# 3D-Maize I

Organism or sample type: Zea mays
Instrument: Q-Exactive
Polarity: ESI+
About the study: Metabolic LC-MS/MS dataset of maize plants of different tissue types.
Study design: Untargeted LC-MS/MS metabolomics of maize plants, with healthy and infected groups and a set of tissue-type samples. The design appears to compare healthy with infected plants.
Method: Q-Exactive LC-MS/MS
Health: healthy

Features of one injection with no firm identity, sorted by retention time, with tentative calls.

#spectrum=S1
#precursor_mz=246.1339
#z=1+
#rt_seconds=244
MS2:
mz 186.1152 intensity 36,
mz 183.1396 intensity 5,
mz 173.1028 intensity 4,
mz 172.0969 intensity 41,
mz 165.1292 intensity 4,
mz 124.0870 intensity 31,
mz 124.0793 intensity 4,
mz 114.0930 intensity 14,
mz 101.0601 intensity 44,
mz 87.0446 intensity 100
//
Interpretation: Ion formula probably C11H20NO5+. Another ion of the same compound would help confirm this.
Fragment ions: 87.0446 = C4H7O2+ loss of C7H13NO3; 101.0601 = C5H9O2+ loss of C6H11NO3; 172.0969 = C8H14NO3+ loss of C3H6O2

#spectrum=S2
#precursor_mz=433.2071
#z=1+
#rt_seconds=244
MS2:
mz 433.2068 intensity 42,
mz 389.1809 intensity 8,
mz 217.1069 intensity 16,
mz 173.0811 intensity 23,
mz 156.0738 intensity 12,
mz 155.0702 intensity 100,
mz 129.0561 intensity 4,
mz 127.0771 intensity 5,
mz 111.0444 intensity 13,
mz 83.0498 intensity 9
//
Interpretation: Tentatively 1,4,7,14,17,20-hexaoxacyclohexacosane-8,13,21,26-tetrone, O=C1CCCCC(=O)OCCOCCOC(=O)CCCCC(=O)OCCOCCO1 (C20H32O10, [M+H]+). Likely class: Carboxylic acids and derivatives.
Candidates for C20H32O10 [M+H]+, with the chance of each: 1,4,7,14,17,20-hexaoxacyclohexacosane-8,13,21,26-tetrone, O=C1CCCCC(=O)OCCOCCOC(=O)CCCCC(=O)OCCOCCO1 (67%); something else (33%)
Fragment ions: 83.0498 = C5H7O+; 111.0444 = C6H7O2+; 155.0702 = C8H11O3+; 173.0811 = C8H13O4+; 217.1069 = C10H17O5+; 389.1809 = C18H29O9+ loss of C2H4O; 433.2068 = precursor

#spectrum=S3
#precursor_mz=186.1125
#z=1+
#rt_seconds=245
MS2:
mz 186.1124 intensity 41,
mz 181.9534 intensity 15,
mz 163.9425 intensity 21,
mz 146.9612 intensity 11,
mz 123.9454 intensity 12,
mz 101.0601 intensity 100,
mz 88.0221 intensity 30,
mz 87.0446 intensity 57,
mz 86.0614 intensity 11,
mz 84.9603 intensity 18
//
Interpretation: Ion formula probably C9H16NO3+.
Fragment ions: 87.0446 = C4H7O2+ loss of C5H9NO; 101.0601 = C5H9O2+ loss of C4H7NO; 186.1124 = precursor

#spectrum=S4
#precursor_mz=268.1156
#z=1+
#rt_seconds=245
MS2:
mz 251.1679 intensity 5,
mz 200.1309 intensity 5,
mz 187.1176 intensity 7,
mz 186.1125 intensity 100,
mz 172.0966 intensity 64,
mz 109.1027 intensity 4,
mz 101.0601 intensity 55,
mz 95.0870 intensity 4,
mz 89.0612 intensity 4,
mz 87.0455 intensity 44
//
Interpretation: C11H19NNaO5+; most likely C11H19NO5 as [M+Na]+. No structure assigned. Another ion of the same compound would help confirm this.
Fragment ions: 101.0601 = C5H9O2+ loss of C6H10NNaO3; 172.0966 = C8H14NO3+ loss of C3H5NaO2; 186.1125 = C9H16NO3+ loss of C2H3NaO2

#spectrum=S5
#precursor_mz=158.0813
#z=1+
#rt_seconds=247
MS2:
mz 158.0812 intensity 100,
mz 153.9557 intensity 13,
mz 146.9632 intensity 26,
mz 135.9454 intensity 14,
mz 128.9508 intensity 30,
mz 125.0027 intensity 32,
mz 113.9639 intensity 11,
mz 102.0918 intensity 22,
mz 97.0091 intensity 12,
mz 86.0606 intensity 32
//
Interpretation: Composition C7H12NO3+; not identified further. Another ion of the same compound would help confirm this.

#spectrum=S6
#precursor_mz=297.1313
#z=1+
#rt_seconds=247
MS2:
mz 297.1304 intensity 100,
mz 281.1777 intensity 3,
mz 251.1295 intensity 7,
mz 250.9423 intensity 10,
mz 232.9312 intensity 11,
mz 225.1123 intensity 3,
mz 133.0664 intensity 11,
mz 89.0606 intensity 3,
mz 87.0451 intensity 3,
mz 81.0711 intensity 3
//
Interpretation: Low-mass fragments fit 89.0606 C4H9O2+, 87.0451 C4H7O2+. Commonly read as 89.0606 (polyethylene glycol unit), though other structures fit. No confident formula. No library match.

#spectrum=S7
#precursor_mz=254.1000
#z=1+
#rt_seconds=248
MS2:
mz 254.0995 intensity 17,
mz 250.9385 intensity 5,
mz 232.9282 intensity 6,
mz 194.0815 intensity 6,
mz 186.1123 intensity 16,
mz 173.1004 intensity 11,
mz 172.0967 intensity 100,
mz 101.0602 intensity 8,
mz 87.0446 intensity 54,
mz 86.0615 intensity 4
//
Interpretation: Tentatively 2-[acetyl(2-acetyloxyethyl)amino]ethyl acetate, CC(=O)OCCN(CCOC(C)=O)C(C)=O (C10H17NO5, [M+Na]+). Likely class: Carboxylic acids and derivatives.
Candidates for C10H17NO5 [M+Na]+, with the chance of each: 2-[acetyl(2-acetyloxyethyl)amino]ethyl acetate, CC(=O)OCCN(CCOC(C)=O)C(C)=O (64%); something else (36%)
Fragment ions: 87.0446 = C4H7O2+ loss of C6H10NNaO3; 101.0602 = C5H9O2+ loss of C5H8NNaO3; 172.0967 = C8H14NO3+ loss of C2H3NaO2; 186.1123 = C9H16NO3+ loss of CHNaO2; 194.0815 = C10H12NO3+ loss of H5NaO2; 254.0995 = precursor

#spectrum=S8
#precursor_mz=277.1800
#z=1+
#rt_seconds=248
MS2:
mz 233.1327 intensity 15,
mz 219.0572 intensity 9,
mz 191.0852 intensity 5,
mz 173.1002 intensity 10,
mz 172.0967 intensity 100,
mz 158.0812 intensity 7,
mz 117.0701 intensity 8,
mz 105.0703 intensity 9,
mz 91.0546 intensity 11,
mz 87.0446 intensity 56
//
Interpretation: Ion formula probably C17H25O3+. The call may need more than this one scan. Much of the strong signal is not assigned to this ion.

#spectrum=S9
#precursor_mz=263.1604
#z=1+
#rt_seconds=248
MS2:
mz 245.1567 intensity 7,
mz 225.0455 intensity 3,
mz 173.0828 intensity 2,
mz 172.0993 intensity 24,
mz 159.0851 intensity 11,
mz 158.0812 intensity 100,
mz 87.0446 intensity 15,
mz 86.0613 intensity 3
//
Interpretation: Ion formula probably C11H23N2O5+. This scan alone may not settle the call.
Fragment ions: 87.0446 = C4H7O2+ loss of C7H16N2O3; 158.0812 = C7H12NO3+ loss of C4H11NO2; 172.0993 = C11H12N2+•

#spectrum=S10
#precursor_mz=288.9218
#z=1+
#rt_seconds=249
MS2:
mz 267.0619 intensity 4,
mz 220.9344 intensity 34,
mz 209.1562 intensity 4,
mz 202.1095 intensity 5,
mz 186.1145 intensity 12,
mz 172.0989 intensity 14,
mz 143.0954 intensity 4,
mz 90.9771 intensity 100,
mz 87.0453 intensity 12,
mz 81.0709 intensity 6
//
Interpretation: Likely inorganic or metal-containing ion. This scan alone may not settle the call.

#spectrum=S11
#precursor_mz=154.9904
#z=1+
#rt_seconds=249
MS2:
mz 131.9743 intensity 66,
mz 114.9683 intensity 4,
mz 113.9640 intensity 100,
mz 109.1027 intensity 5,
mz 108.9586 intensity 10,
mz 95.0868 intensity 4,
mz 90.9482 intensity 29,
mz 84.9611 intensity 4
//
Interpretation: Probably not a sample metabolite as such: iron adduct ion, FeC4H7N2O+.

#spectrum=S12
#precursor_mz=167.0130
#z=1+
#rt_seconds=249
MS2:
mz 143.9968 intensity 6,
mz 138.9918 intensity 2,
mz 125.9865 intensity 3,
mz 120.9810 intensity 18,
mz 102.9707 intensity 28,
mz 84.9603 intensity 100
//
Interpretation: Likely inorganic or metal-containing ion.

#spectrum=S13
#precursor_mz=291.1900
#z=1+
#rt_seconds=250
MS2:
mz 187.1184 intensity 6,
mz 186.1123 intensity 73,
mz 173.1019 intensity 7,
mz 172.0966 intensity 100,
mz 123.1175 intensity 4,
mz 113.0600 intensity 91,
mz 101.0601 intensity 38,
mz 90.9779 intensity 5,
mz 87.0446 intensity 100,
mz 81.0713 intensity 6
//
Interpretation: Low-mass fragments fit 113.0600 C6H9O2+, 101.0601 C5H9O2+, 87.0446 C4H7O2+. No confident formula. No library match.

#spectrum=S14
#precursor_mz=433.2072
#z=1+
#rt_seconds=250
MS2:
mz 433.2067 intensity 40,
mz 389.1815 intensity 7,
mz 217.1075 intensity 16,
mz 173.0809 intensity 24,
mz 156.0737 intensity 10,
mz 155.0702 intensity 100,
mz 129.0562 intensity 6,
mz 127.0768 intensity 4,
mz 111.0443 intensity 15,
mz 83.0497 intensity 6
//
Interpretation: Tentatively 1,4,7,14,17,20-hexaoxacyclohexacosane-8,13,21,26-tetrone, O=C1CCCCC(=O)OCCOCCOC(=O)CCCCC(=O)OCCOCCO1 (C20H32O10, [M+H]+). Likely class: Carboxylic acids and derivatives.
Candidates for C20H32O10 [M+H]+, with the chance of each: 1,4,7,14,17,20-hexaoxacyclohexacosane-8,13,21,26-tetrone, O=C1CCCCC(=O)OCCOCCOC(=O)CCCCC(=O)OCCOCCO1 (67%); something else (33%)
Fragment ions: 83.0497 = C5H7O+; 111.0443 = C6H7O2+; 127.0768 = C7H11O2+; 155.0702 = C8H11O3+; 173.0809 = C8H13O4+; 217.1075 = C10H17O5+; 389.1815 = C18H29O9+ loss of C2H4O; 433.2067 = precursor

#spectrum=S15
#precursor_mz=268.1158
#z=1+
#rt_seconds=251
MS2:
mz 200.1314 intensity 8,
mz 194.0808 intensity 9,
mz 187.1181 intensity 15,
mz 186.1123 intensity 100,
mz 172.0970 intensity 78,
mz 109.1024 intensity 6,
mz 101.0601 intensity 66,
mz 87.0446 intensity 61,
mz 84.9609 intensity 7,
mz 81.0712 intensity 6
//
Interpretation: C11H19NNaO5+; most likely C11H19NO5 as [M+Na]+. No structure assigned. Likely class: Carboxylic acids and derivatives. Another ion of the same compound would help confirm this.
Fragment ions: 87.0446 = C4H7O2+ loss of C7H12NNaO3; 101.0601 = C5H9O2+ loss of C6H10NNaO3; 109.1024 = C8H13+ loss of C3H6NNaO5; 172.0970 = C8H14NO3+ loss of C3H5NaO2; 186.1123 = C9H16NO3+ loss of C2H3NaO2

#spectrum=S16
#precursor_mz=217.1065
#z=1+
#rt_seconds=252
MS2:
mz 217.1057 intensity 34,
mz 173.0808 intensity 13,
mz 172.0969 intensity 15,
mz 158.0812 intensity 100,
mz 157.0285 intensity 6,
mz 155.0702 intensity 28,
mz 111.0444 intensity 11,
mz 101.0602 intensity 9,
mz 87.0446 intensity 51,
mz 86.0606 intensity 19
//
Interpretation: Tentatively Azimexon, CC(C)(N1CC1C#N)N1CC1C(N)=O (C9H14N4O, [M+Na]+). The call may need more than this one scan.
Candidates for C9H14N4O [M+Na]+, with the chance of each: Azimexon, CC(C)(N1CC1C#N)N1CC1C(N)=O (54%); something else (46%)
Fragment ions: 86.0606 = C4H8NO+ loss of C5H6N3Na; 158.0812 = C8H11N2Na+•; 173.0808 = C7H10N4Na+ loss of C2H4O; 217.1057 = precursor

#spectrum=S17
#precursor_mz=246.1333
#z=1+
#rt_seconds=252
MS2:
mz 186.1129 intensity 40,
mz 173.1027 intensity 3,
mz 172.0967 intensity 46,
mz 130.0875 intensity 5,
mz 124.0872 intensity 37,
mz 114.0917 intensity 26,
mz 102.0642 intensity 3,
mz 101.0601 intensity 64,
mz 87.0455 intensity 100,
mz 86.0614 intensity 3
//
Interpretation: C11H20NO5+; most likely C11H19NO5 as [M+H]+. No structure assigned. Likely class: Carboxylic acids and derivatives.
Candidates for C11H19NO5 [M+H]+, with the chance of each: CCC(=O)OCCN(CCOC(C)=O)C(C)=O (in silico) (14%); CCC(=O)N(CCOC(C)=O)CCOC(C)=O (in silico) (5%); something else (81%)
Fragment ions: 101.0601 = C5H9O2+ loss of C6H11NO3; 114.0917 = C6H12NO+ loss of C5H8O4; 130.0875 = C6H12NO2+ loss of C5H8O3; 172.0967 = C8H14NO3+ loss of C3H6O2; 186.1129 = C9H16NO3+ loss of C2H4O2

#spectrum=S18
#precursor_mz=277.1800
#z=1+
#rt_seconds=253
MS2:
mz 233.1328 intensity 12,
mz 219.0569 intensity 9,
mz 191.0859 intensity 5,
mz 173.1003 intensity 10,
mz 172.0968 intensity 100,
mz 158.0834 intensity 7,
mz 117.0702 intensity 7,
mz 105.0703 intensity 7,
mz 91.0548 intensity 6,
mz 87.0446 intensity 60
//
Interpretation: Ion formula probably C17H25O3+. This scan alone may not settle the call. Much of the strong signal is not assigned to this ion.

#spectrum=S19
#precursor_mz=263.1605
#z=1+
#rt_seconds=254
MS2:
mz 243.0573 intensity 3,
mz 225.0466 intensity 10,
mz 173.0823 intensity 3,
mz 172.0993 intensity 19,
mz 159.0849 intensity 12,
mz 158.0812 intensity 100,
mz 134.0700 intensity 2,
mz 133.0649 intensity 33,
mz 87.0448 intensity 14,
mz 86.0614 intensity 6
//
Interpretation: Ion formula probably C11H23N2O5+. This scan alone may not settle the call.
Fragment ions: 86.0614 = C4H8NO+ loss of C7H15NO4; 87.0448 = C4H7O2+ loss of C7H16N2O3; 133.0649 = C9H9O+ loss of C2H14N2O4; 158.0812 = C7H12NO3+ loss of C4H11NO2; 172.0993 = C11H12N2+•

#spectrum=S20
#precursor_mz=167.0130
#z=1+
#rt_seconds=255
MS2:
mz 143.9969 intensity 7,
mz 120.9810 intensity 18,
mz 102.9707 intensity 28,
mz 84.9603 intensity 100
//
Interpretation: Likely inorganic or metal-containing ion.

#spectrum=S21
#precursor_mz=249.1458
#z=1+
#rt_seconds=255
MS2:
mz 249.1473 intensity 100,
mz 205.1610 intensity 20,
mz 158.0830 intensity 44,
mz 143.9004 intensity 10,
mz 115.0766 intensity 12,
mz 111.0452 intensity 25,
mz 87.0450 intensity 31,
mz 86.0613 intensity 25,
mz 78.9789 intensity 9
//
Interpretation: Mass differences fit C3H9NO2 to 158.0830. Low-mass fragments fit 111.0452 C6H7O2+, 87.0450 C4H7O2+. No confident formula. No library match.

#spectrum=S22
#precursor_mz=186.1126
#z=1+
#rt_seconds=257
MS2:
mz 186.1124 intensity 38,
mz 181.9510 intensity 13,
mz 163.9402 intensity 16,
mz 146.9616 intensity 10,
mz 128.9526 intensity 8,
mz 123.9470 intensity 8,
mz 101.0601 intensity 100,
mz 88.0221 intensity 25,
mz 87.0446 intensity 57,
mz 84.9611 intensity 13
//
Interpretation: Ion formula probably C9H16NO3+.
Fragment ions: 87.0446 = C4H7O2+ loss of C5H9NO; 101.0601 = C5H9O2+ loss of C4H7NO; 186.1124 = precursor

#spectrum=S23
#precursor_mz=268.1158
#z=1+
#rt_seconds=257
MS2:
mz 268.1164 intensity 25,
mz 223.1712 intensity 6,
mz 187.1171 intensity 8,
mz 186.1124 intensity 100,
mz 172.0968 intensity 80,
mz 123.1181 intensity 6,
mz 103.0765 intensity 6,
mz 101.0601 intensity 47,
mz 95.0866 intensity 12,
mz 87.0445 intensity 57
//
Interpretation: C11H19NNaO5+; most likely C11H19NO5 as [M+Na]+. No structure assigned. Likely class: Carboxylic acids and derivatives. Another ion of the same compound would help confirm this.
Fragment ions: 87.0445 = C4H7O2+ loss of C7H12NNaO3; 95.0866 = C7H11+ loss of C4H8NNaO5; 101.0601 = C5H9O2+ loss of C6H10NNaO3; 103.0765 = C5H11O2+ loss of C6H8NNaO3; 123.1181 = C9H15+ loss of C2H4NNaO5; 172.0968 = C8H14NO3+ loss of C3H5NaO2; 186.1124 = C9H16NO3+ loss of C2H3NaO2; 268.1164 = precursor

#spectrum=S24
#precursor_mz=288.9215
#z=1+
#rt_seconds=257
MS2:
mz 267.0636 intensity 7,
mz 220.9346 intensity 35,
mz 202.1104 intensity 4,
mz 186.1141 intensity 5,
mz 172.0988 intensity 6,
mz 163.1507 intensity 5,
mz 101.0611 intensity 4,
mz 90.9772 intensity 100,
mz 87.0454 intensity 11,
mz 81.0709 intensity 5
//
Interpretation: Likely inorganic or metal-containing ion.

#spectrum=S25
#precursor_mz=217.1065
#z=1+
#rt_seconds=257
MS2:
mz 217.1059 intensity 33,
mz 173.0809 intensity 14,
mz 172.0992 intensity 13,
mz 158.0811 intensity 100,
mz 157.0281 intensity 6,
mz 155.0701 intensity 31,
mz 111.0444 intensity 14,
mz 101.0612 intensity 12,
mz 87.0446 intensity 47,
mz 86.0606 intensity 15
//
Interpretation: Tentatively Azimexon, CC(C)(N1CC1C#N)N1CC1C(N)=O (C9H14N4O, [M+Na]+). The call may need more than this one scan.
Candidates for C9H14N4O [M+Na]+, with the chance of each: Azimexon, CC(C)(N1CC1C#N)N1CC1C(N)=O (54%); something else (46%)
Fragment ions: 86.0606 = C4H8NO+ loss of C5H6N3Na; 158.0811 = C8H11N2Na+•; 173.0809 = C7H10N4Na+ loss of C2H4O; 217.1059 = precursor

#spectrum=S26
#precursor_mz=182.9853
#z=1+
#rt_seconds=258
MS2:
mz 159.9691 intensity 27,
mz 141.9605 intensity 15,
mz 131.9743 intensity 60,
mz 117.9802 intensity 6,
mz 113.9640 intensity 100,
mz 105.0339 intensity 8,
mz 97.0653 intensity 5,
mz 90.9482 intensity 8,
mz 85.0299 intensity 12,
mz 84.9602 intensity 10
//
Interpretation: Likely inorganic or metal-containing ion.

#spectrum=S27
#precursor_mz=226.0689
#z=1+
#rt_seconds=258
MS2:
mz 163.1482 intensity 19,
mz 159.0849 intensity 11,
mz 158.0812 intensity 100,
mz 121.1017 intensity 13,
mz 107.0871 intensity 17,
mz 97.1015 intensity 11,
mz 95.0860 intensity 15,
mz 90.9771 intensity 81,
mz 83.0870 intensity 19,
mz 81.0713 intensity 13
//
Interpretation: No confident formula. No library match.

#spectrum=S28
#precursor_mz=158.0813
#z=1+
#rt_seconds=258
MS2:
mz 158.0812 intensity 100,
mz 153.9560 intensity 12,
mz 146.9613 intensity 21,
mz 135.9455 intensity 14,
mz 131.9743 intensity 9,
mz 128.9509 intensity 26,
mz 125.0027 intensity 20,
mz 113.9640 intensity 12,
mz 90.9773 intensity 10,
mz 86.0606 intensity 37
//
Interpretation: Composition C7H12NO3+; not identified further. Another ion of the same compound would help confirm this.

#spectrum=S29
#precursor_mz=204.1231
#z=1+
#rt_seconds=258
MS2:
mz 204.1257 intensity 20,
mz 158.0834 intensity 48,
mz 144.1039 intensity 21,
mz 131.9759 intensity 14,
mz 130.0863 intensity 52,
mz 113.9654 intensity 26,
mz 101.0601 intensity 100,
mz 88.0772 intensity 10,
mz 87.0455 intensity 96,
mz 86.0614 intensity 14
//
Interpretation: Ion formula probably C9H18NO4+. Another ion of the same compound would help confirm this.

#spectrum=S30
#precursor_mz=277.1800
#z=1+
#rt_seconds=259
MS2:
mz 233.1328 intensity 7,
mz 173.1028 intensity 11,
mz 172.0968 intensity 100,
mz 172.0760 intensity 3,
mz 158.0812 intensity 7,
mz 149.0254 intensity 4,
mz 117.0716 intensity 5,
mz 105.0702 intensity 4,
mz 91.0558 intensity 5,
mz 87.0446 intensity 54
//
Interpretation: Ion formula probably C17H25O3+. This scan alone may not settle the call. Much of the strong signal is not assigned to this ion.
